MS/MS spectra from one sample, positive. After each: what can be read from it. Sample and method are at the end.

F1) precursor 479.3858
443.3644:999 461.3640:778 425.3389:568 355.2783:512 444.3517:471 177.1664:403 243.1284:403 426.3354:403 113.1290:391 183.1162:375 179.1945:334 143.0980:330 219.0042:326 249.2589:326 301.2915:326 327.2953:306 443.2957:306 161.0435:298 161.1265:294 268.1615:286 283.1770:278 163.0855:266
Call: Losses from the precursor: H2O + NH3 to 444.3517, 2 H2O to 443.3644. It comes off at 7.3 min.

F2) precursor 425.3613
155.0708:999[C8H11O3+] 127.1461:582 281.2114:500[C17H29O3+ (C9H20O lost)] 180.9896:279 128.1559:143 423.2462:127 107.0852:120[C8H11+] 409.3805:119 128.1328:113 281.1662:108 149.1329:104[C11H17+] 85.0946:98 237.0427:97 179.1138:91 281.1263:86 109.0621:80 179.1302:80 162.9829:76 367.1190:70 108.0886:68 189.1588:68 81.0578:65
Call: Tentatively DINCH, CC(C)CCCCCCOC(=O)C1CCCCC1C(=O)OCCCCCCC(C)C (C26H48O4, [M+H]+). It comes off at 9.2 min.
Chance of each structure for C26H48O4 [M+H]+: DINCH, CC(C)CCCCCCOC(=O)C1CCCCC1C(=O)OCCCCCCC(C)C, p=0.60 | dinonyl cyclohexane-1,2-dicarboxylate, CCCCCCCCCOC(=O)C1CCCCC1C(=O)OCCCCCCCCC, p=0.13 | none of these, p=0.27

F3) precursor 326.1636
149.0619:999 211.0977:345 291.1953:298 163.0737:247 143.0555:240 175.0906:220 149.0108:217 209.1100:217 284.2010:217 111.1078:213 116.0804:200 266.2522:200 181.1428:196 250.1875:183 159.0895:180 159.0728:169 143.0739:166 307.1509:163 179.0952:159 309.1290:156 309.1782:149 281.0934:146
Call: Small ions: 116.0804 C4H10N3O+. It comes off at 4.3 min.

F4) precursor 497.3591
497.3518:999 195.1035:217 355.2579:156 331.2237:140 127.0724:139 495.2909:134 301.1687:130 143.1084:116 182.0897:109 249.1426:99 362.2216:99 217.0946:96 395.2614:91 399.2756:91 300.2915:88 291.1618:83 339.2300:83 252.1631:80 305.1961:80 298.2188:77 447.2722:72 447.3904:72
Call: Small ions: 143.1084 C8H15O2+. It comes off at 8.5 min.

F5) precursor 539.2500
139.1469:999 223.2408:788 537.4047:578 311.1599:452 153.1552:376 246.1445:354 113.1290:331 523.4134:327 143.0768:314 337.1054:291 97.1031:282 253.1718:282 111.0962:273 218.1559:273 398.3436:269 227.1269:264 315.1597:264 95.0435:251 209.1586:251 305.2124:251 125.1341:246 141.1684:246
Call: Small ions: 139.1469 C10H19+, 125.1341 C9H17+. It comes off at 7.9 min.

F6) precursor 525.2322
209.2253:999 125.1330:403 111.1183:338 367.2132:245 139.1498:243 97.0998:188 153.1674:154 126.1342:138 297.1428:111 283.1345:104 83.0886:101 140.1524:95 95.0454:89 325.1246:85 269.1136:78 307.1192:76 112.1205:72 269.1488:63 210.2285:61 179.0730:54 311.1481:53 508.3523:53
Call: Small ions: 139.1498 C10H19+, 125.1330 C9H17+, 111.1183 C8H15+, 97.0998 C7H13+. It comes off at 7.6 min.

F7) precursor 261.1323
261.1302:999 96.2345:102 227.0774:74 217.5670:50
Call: Ion formula probably C10H22NaO6+. Another ion of the same compound would help confirm this. It comes off at 1.8 min.

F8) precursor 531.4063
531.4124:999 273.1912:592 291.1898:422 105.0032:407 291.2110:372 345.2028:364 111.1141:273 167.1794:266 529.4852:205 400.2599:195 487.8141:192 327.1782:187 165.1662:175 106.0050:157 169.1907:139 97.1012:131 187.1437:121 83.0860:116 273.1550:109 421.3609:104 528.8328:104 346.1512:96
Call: C30H59O5S+; most likely C30H58O5S as [M+H]+. No structure assigned. It comes off at 9.2 min.

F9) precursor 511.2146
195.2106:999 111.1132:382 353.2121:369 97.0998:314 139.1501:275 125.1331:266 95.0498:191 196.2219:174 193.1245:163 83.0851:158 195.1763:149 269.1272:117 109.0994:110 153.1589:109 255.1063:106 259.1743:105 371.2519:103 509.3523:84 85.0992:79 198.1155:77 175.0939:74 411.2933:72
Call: Small ions: 125.1331 C9H17+, 97.0998 C7H13+, 83.0851 C6H11+. It comes off at 7.4 min.

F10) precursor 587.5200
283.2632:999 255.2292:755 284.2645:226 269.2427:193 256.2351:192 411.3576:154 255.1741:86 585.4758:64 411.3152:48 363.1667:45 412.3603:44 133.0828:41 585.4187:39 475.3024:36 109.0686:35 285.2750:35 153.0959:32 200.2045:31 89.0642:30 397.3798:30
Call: Unknown. It comes off at 9.0 min.

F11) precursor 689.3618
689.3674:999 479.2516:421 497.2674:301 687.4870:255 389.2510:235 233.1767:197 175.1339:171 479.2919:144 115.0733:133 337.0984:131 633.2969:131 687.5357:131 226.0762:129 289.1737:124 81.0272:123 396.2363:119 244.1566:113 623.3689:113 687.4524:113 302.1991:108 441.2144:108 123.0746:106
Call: Losses from the precursor: C4H8 to 633.2969. It comes off at 8.1 min.

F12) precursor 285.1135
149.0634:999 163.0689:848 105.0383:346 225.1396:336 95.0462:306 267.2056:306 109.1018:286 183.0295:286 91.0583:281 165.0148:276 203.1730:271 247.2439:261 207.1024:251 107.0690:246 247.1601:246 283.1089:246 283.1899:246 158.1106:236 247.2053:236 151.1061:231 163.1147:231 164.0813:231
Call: Ion formula probably C17H17O4+. A better scan would help confirm this. Some main peaks are unassigned, so the spectrum may be mixed. It comes off at 5.0 min.

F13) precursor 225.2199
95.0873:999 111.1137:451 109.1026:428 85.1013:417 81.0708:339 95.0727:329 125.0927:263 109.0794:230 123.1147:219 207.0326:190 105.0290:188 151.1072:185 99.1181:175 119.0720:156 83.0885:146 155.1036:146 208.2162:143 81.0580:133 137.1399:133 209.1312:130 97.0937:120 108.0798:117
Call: Small ions: 85.1013 C6H13+, 81.0708 C6H9+. It comes off at 7.3 min.

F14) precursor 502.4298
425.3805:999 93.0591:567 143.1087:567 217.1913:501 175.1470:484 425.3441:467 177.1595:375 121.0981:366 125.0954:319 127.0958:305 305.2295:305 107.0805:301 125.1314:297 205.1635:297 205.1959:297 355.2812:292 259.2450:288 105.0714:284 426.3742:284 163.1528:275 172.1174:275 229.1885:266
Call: Small ions: 125.1314 C9H17+, 107.0805 C3H11N2O2+. It comes off at 9.0 min.

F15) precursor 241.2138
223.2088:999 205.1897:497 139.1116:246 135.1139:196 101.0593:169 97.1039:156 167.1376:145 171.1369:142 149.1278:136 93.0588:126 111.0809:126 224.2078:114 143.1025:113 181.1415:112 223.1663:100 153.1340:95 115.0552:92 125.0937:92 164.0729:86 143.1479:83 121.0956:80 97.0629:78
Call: Ion formula C15H29O2+; adduct and structure open. A better scan would help confirm this. Some main peaks are unassigned, so the spectrum may be mixed. It comes off at 6.9 min.

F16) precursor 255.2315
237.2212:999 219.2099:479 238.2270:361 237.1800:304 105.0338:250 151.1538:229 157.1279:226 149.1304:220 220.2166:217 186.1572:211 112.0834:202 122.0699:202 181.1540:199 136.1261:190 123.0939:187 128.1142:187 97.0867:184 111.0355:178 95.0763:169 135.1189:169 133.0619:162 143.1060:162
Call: Ion formula C16H31O2+; adduct and structure open. Some main peaks are unassigned, so the spectrum may be mixed. It comes off at 6.0 min.

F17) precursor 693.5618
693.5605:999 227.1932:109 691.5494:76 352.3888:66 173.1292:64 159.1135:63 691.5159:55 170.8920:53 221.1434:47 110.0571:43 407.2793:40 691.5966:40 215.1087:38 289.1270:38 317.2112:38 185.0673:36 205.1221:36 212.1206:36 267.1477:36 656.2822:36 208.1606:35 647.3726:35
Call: Ion formula probably C38H78NO9+. The selected precursor is its M+1 isotope peak. It comes off at 9.5 min.

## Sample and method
Organism: Homo sapiens
Acquired on: maXis
Study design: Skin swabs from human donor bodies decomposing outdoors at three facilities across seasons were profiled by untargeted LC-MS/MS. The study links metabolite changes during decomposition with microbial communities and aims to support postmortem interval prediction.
Material: skin swab
Clinical group: deceased
Extract: 80% methanol
Treatment: decomposition of donor body outdoors
Method: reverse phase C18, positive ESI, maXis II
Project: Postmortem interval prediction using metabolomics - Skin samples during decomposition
